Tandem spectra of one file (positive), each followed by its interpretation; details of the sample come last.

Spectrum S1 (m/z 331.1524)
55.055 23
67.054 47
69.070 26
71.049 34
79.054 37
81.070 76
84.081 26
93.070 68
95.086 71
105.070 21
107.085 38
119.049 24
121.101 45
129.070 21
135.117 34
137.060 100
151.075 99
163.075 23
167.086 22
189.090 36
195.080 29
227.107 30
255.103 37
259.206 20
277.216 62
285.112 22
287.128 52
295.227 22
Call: Low-mass fragments fit 135.117 C10H15+, 121.101 C9H13+, 107.085 C8H11+, 95.086 C7H11+, 93.070 C7H9+, 81.070 C6H9+, 79.054 C6H7+, 67.054 C5H7+. Retention 4.8 min.

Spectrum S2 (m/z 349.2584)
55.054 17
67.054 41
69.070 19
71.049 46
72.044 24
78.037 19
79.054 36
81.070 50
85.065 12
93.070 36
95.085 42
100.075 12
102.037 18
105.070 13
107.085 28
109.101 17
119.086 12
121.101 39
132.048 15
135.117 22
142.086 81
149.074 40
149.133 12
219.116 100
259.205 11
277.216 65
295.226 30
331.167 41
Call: Losses from the precursor: 3 H2O to 295.226. C18H37O6+; most likely C18H36O6 as [M+H]+. No structure assigned. Retention 4.7 min.
Possible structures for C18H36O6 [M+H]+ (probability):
9,10,12,13-Tetrahydroxyoctadecanoic acid, CCCCCC(O)C(O)CC(O)C(O)CCCCCCCC(=O)O: 18%
O=C(O)CCCCCCCC(O)CCC(O)C(O)CCCCCO (in silico): 5%
something else: 77%

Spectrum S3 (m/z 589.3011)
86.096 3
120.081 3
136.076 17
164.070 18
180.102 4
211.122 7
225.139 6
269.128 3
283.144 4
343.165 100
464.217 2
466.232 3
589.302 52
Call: Tentatively C=CC1=C(C)C(CC2=NC(=Cc3[nH]c(CC4NC(=O)C(C)=C4CC)c(C)c3CCC(=O)O)C(CCC(=O)O)=C2C)NC1=O (C33H40N4O6, [M+H]+). Likely class: Tetrapyrroles and derivatives. Retention 4.8 min.
Possible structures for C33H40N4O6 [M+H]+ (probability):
C=CC1=C(C)C(CC2=NC(=Cc3[nH]c(CC4NC(=O)C(C)=C4CC)c(C)c3CCC(=O)O)C(CCC(=O)O)=C2C)NC1=O: 64%
something else: 36%

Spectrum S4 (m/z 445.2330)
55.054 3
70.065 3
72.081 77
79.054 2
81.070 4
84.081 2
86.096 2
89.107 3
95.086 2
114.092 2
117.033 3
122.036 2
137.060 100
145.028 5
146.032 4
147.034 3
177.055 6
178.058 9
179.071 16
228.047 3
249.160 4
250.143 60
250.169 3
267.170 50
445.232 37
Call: Tentatively JBIR-94, COc1cc(CCC(=O)NCCCCNC(=O)CCc2ccc(O)c(OC)c2)ccc1O (C24H32N2O6, [M+H]+). Likely class: Phenols. Retention 4.8 min.
Possible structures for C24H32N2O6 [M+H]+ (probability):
JBIR-94, COc1cc(CCC(=O)NCCCCNC(=O)CCc2ccc(O)c(OC)c2)ccc1O: 67%
something else: 33%

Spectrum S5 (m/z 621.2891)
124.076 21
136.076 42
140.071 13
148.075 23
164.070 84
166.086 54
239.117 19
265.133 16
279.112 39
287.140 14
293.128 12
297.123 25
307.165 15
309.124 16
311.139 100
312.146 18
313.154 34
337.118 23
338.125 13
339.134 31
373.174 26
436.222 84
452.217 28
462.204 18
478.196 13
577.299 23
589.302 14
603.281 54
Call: Losses from the precursor: H2O to 603.281, CO2 to 577.299. C33H41N4O8+; most likely C33H40N4O8 as [M+H]+. No structure assigned. Retention 4.8 min.

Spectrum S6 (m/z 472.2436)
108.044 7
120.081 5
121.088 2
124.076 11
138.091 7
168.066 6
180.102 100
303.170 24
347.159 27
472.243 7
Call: Ion formula probably C25H34N3O6+. This ion alone may not settle the call. Retention 4.9 min.

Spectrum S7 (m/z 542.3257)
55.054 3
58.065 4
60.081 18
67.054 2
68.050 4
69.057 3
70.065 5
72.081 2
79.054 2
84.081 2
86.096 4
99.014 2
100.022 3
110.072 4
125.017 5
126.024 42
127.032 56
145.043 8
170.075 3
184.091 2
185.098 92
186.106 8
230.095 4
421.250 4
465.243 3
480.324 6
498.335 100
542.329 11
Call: Losses from the precursor: CO2 to 498.335. Low-mass fragments fit 70.065 C4H8N+, 60.081 C3H10N+. Retention 4.7 min.

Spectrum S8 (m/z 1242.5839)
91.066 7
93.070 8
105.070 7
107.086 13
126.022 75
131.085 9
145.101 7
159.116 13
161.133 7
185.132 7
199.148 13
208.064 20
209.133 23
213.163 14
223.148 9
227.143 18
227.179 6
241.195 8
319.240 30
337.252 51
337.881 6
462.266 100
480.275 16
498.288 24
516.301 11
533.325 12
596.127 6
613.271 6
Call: Low-mass fragments fit 159.116 C12H15+, 145.101 C11H13+, 131.085 C10H11+, 107.086 C8H11+, 105.070 C8H9+, 93.070 C7H9+. Retention 4.8 min.

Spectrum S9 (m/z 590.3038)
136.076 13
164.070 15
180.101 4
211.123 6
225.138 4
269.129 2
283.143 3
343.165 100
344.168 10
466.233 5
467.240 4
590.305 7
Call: Tentatively C=CC1=C(C)C(CC2=NC(=Cc3[nH]c(CC4NC(=O)C(C)=C4CC)c(C)c3CCC(=O)O)C(CCC(=O)O)=C2C)NC1=O (C33H40N4O6, [M+H]+). What was isolated is the M+1 isotope of that ion. Retention 4.8 min.

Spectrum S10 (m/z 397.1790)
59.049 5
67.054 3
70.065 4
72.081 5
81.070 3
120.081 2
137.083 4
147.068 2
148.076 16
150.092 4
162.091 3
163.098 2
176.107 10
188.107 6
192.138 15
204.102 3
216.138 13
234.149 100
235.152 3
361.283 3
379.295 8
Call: Assigned ions: 234.149 C14H20NO2+, 192.138 C12H18NO+, 148.076 C9H10NO+. Ion formula probably C19H29N2O5S+. Retention 4.7 min.

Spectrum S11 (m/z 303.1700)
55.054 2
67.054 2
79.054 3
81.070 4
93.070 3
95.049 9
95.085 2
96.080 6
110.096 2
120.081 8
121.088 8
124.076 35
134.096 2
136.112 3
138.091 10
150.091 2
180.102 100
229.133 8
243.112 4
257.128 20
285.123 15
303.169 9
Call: Losses from the precursor: C2H6O to 257.128. Ion formula probably C17H23N2O3+. Retention 4.8 min.

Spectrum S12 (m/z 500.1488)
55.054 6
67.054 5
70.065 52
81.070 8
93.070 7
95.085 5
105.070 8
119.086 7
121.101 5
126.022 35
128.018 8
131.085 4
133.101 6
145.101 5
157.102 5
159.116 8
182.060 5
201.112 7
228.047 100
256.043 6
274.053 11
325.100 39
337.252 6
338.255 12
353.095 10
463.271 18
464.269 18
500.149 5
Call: Low-mass fragments fit 159.116 C12H15+, 133.101 C10H13+, 119.086 C9H11+, 105.070 C8H9+, 93.070 C7H9+, 81.070 C6H9+, 70.065 C4H8N+, 55.054 C4H7+. Possible markers: 70.065 (proline immonium). Retention 4.9 min.

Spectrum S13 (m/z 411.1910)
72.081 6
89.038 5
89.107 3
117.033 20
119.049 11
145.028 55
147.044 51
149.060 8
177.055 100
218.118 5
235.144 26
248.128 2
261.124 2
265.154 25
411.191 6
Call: [M+H]+ of C23H26N2O5, probably COc1cc(C=CC(=O)NCCCCNC(=O)C=Cc2ccc(O)cc2)ccc1O. Retention 4.8 min.
Possible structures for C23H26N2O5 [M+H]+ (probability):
COc1cc(C=CC(=O)NCCCCNC(=O)C=Cc2ccc(O)cc2)ccc1O: 73%
Coumaroyl feruloylputrescine, COc1cc(C=CC(=O)N(CCCCN)C(=O)C=Cc2ccc(O)cc2)ccc1O: 4%
something else: 23%

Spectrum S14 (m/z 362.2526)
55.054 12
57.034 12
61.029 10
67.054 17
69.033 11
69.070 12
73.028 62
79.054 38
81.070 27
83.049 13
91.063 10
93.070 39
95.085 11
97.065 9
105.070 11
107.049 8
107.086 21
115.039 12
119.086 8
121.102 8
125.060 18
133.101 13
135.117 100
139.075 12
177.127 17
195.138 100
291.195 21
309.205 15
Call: C18H36NO6+; most likely C18H32O6 as [M+NH4]+. No structure assigned. Retention 4.9 min.

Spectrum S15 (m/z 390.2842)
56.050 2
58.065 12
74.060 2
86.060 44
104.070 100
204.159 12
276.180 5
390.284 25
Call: Ion formula probably C20H40NO6+. A better scan would help confirm this. Retention 4.9 min.

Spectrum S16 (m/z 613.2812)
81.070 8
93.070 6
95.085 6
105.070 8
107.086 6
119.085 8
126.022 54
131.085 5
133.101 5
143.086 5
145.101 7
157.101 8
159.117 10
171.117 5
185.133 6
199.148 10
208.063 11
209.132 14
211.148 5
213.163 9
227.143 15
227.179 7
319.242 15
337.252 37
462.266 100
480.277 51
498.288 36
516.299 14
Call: The ion is C26H49N2O10S2+. Retention 4.8 min.

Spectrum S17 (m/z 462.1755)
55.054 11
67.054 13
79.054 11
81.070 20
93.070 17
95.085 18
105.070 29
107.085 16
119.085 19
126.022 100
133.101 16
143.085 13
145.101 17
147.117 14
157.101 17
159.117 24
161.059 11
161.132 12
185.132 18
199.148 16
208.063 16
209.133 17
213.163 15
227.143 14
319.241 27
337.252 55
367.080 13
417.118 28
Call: Losses from the precursor: C2H7N to 417.118. C23H28NO9+; most likely C23H24O9 as [M+NH4]+. No structure assigned. A better scan would help confirm this. Retention 4.9 min.
Possible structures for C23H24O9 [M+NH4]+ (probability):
CCOc1c(OC)cc(C2Oc3c(OC)cc4ccc(=O)oc4c3OC2CO)cc1OC (in silico): 13%
something else: 87%

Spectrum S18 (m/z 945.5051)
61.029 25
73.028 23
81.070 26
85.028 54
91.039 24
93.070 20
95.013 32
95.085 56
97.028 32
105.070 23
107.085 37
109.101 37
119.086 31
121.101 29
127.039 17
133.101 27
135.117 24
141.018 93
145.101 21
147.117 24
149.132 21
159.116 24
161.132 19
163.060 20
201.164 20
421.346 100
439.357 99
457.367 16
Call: Fragments: 439.357 C30H47O2+, 421.346 C30H45O+, 141.018 C6H5O4+, 109.101 C8H13+, 95.085 C7H11+, 85.028 C4H5O2+. C47H77O19+; most likely C47H76O19 as [M+H]+. No structure assigned. Retention 4.7 min.
Possible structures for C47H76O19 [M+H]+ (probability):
Kudzusaponin SA2, CC1(C)CC2C3=CCC4C5(C)CCC(OC6OC(C(=O)O)C(O)C(O)C6OC6OC(CO)C(O)C(O)C6O)C(C)(CO)C5CCC4(C)C3(C)CCC2(C)C(OC2OCC(O)C(O)C2O)C1O: 15%
something else: 85%

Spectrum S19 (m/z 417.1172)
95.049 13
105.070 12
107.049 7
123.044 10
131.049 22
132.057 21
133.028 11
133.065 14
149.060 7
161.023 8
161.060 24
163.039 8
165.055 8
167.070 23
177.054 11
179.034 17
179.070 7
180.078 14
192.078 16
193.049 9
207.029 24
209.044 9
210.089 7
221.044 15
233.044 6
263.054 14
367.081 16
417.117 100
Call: Assigned ions: 207.029 C10H7O5+, 167.070 C9H11O3+, 161.060 C10H9O2+. [M+H]+ of C21H20O9; a weak lead is Cleomiscosin C, COc1cc(C2Oc3c(OC)cc4ccc(=O)oc4c3OC2CO)cc(OC)c1O or something close to it. Retention 4.8 min.
Possible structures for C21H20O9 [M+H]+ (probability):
Cleomiscosin C, COc1cc(C2Oc3c(OC)cc4ccc(=O)oc4c3OC2CO)cc(OC)c1O: 15%
Clemiscosin D, COc1cc(C2Oc3c(c(OC)cc4ccc(=O)oc34)OC2CO)cc(OC)c1O: 6%
Aleuritin, COc1cc(C2Oc3c(OC)cc4oc(=O)ccc4c3OC2CO)cc(OC)c1O: 4%
something else: 75%

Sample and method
Organism or sample type: Mus musculus
MS platform: Q Exactive
Study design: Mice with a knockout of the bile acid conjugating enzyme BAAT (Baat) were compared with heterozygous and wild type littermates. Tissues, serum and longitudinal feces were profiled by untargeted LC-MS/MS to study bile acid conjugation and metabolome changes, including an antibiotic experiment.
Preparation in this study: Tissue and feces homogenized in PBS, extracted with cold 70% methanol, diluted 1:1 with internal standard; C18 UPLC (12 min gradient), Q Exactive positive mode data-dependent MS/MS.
Extract: 70% methanol
Material: feces
Genotype: wild type
Dataset: BAAT knockout mouse metabolome
MassIVE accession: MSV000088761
